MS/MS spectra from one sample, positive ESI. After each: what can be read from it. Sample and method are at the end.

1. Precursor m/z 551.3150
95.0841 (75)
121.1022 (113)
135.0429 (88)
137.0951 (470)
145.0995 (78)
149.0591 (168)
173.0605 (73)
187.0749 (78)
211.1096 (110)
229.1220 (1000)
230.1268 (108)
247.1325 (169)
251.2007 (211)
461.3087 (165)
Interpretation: Low-mass fragments fit 121.1022 C9H13+. No confident formula. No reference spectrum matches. Observed at 416 s.

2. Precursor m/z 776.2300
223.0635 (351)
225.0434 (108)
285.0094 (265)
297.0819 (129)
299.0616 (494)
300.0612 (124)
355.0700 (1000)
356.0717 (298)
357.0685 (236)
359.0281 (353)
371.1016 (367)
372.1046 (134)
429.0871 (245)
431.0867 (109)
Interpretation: Likely siloxane background ion. (p = 0.95). Observed at 630 s.

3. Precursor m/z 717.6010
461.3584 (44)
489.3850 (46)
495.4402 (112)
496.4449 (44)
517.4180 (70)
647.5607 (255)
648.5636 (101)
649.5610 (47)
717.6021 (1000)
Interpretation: Tentative composition C43H82NaO6+. Observed at 756 s.
Peak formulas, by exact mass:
- m/z 461.3584 C27H50NaO4+
- m/z 717.6021 C43H82NaO6+ precursor

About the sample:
Source given for the study: food metagenome
Instrument: maXis
Study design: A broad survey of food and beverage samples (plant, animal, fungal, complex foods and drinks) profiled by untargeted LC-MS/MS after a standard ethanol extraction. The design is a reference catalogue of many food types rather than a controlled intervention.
Sample metadata: food category: food_source_plant; extract: ethanol-water (19:1); method: C18 reverse phase UHPLC, ESI positive, Bruker maXis impact HD; setting: solid material, frozen; material: Candy_NFS
Data set: GFOP - Food - Beverage - Data set 1
Keywords: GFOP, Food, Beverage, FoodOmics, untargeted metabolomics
